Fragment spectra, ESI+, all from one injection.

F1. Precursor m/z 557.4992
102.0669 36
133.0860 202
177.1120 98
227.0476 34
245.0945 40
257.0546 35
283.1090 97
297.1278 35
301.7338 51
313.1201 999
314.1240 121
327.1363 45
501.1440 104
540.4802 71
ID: Ion formula probably C34H66N2NaO2+. This ion alone may not settle the call. Some main peaks are unassigned, so the spectrum may be mixed. Observed at 1420 s.

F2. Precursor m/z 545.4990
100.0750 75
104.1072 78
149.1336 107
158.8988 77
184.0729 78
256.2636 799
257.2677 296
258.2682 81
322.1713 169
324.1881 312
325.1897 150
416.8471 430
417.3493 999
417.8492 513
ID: Ion formula probably C33H66N2NaO2+. This ion alone may not settle the call. Observed at 1423 s.

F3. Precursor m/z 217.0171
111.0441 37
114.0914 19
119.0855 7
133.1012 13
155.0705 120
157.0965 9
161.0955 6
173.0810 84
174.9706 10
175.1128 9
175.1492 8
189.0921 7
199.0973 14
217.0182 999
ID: By mass alone: 111.0441 C6H7O2+. Observed at 1428 s.

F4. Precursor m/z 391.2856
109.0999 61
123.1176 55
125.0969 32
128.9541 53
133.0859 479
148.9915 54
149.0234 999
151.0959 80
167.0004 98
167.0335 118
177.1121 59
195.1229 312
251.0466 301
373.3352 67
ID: By mass alone: 133.0859 C6H13O3+, 123.1176 C9H15+. Commonly read as 133.0859 (polyethylene glycol unit), though other structures fit. Observed at 1436 s.

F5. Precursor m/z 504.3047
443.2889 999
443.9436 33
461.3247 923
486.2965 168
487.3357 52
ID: Ion formula probably C23H48NNaO7P+. (p = 0.81). Observed at 1449 s.
Annotated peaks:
443.2889 C22H45NaO5P+ loss of CH3NO2
486.2965 C23H46NNaO6P+ loss of H2O

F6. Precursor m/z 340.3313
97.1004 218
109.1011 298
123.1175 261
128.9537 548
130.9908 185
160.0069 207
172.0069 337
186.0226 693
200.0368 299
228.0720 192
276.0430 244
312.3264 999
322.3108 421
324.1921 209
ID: By mass alone: 123.1175 C9H15+, 109.1011 C8H13+. Observed at 1456 s.

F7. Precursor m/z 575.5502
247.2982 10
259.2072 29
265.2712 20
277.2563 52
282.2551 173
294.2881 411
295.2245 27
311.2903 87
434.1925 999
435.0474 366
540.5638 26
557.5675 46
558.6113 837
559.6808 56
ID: Composition C37H71N2O2+; not identified further. A better scan would help confirm this. Some main peaks are unassigned, so the spectrum may be mixed. Observed at 1463 s.

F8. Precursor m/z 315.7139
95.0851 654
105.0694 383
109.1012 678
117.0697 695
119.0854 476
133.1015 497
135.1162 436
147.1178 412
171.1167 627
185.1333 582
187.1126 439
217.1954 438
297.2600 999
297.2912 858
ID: By mass alone: 109.1012 C8H13+, 105.0694 C8H9+, 95.0851 C7H11+. Observed at 1489 s.

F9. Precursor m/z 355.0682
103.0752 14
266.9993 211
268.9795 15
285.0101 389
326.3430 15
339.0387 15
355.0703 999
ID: Reads as siloxane background ion. (p = 0.95). Observed at 1498 s.

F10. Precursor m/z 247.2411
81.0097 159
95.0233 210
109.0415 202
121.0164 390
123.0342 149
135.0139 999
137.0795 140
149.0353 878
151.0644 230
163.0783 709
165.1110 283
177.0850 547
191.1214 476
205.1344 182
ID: Composition C18H31+; not identified further. A better scan would help confirm this. Some main peaks are unassigned, so the spectrum may be mixed. Observed at 1515 s.

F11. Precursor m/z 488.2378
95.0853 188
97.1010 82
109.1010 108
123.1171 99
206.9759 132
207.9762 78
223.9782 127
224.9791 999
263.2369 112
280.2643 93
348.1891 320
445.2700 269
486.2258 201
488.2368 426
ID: By mass alone: 123.1171 C9H15+, 109.1010 C8H13+, 97.1010 C7H13+, 95.0853 C7H11+. Observed at 1523 s.

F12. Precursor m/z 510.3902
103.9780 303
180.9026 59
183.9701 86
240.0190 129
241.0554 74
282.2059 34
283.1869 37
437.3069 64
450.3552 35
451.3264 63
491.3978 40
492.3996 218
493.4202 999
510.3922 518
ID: Ion formula probably C26H57NO6P+. A better scan would help confirm this. Observed at 1537 s.

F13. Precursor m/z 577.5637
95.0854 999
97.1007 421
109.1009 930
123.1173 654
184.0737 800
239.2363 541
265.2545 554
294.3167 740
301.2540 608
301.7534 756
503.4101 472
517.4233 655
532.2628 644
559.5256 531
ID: By mass alone: 123.1173 C9H15+, 109.1009 C8H13+, 97.1007 C7H13+, 95.0854 C7H11+. Observed at 1543 s.

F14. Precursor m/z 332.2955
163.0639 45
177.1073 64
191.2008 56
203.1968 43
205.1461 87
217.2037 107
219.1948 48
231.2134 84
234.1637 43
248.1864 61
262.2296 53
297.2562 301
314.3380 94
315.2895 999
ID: Ion formula probably C22H38NO+. A better scan would help confirm this. Observed at 1568 s.

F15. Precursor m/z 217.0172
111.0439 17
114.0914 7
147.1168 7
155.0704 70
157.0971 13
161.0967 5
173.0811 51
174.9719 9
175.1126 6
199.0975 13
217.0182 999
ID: Losses from the precursor: C3H6 to 174.9719. By mass alone: 111.0439 C6H7O2+. Observed at 1592 s.

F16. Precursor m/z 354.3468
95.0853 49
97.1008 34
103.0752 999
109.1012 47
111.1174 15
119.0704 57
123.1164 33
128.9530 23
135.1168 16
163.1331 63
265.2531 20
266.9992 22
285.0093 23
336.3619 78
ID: By mass alone: 119.0704 C5H11O3+, 103.0752 C5H11O2+. Observed at 1629 s.

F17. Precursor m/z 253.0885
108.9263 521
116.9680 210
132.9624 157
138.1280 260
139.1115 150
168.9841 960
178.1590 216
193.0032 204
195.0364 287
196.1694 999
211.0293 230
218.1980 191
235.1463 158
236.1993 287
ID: No annotation. Observed at 1631 s.

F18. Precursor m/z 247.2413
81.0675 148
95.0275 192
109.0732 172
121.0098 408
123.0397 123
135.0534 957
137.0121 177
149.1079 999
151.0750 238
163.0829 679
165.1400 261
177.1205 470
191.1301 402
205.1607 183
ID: Ion formula probably C18H31+. Some main peaks are unassigned, so the spectrum may be mixed. Observed at 1647 s.

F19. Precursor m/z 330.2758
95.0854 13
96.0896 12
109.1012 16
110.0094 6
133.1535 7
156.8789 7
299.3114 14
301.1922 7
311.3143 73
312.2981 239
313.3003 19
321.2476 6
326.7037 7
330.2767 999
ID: Ion formula probably C20H37NNaO+. This ion alone may not settle the call. Observed at 1667 s.

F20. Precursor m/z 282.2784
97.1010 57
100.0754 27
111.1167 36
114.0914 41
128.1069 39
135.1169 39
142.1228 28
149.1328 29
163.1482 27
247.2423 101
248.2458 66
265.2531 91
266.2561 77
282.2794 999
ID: Tentatively the lipid FA 18:1 amide (C18H35NO, [M+H]+). (p = 0.56). Observed at 1685 s.
Annotated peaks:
97.1010 C7H13+
100.0754 C5H10NO+
111.1167 C8H15+
114.0914 C6H12NO+
128.1069 C7H14NO+
135.1169 C10H15+
142.1228 C8H16NO+
149.1328 C11H17+
247.2423 C18H31+ loss of H2O + NH3
265.2531 C18H33O+ loss of NH3
282.2794 C18H36NO+ (precursor)

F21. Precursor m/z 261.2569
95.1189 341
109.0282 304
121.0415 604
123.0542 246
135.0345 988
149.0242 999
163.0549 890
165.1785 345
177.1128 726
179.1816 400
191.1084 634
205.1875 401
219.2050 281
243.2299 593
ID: Composition C19H33+; not identified further. A better scan would help confirm this. Some main peaks are unassigned, so the spectrum may be mixed. Observed at 1689 s.

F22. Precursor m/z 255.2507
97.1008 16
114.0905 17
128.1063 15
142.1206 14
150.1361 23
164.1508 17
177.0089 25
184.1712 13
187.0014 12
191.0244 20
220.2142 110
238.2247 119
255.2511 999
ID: Ion formula probably C16H32NO+. What was isolated is the M+1 isotope of that ion. Observed at 1690 s.

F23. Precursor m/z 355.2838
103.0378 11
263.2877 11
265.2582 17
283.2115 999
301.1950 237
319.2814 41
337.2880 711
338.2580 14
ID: Composition C21H39O4+; not identified further. A better scan would help confirm this. Some main peaks are unassigned, so the spectrum may be mixed. Observed at 1696 s.

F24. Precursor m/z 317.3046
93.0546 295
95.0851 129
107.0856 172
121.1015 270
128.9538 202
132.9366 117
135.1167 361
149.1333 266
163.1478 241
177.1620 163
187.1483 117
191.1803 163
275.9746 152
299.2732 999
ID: Composition C19H41O3+; not identified further. A better scan would help confirm this. Observed at 1719 s.

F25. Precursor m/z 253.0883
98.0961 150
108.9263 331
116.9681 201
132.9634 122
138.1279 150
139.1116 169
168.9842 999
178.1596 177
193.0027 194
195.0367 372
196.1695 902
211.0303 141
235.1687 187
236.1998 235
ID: Unknown. Observed at 1739 s.

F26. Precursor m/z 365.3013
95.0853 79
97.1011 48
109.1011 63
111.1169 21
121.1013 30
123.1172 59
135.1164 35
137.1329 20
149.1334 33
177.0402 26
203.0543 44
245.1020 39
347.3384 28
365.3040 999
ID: Ion formula probably C21H42NaO3+. This ion alone may not settle the call. (p = 0.74). Observed at 1755 s.
Annotated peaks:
95.0853 C7H11+
97.1011 C7H13+
109.1011 C8H13+
111.1169 C8H15+
121.1013 C9H13+
123.1172 C9H15+
135.1164 C10H15+
137.1329 C10H17+
149.1334 C11H17+
365.3040 C21H42NaO3+ (precursor)

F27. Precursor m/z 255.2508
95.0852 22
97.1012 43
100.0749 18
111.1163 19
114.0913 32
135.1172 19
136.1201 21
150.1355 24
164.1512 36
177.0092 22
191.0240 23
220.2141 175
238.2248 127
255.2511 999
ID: Ion formula probably C16H32NO+. What was isolated is the M+1 isotope of that ion. Observed at 1772 s.

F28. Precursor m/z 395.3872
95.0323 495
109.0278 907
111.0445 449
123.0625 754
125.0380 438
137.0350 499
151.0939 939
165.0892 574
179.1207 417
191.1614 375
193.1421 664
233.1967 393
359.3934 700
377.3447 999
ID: Composition C26H51O2+; not identified further. A better scan would help confirm this. Some main peaks are unassigned, so the spectrum may be mixed. Observed at 1781 s.

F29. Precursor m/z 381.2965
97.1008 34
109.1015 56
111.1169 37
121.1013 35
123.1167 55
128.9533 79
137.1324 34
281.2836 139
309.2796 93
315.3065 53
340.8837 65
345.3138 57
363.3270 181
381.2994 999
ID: By mass alone: 137.1324 C10H17+, 123.1167 C9H15+, 121.1013 C9H13+, 111.1169 C8H15+, 109.1015 C8H13+, 97.1008 C7H13+. Observed at 1783 s.

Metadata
Source: Homo sapiens
Mass spectrometer: LTQ Orbitrap Velos
Method: lipidomics, positive mode
Time: 3 hours
Treatment: MERS-CoV delta4b mutant infection
Material: Calu-3 2B4 cells
Title: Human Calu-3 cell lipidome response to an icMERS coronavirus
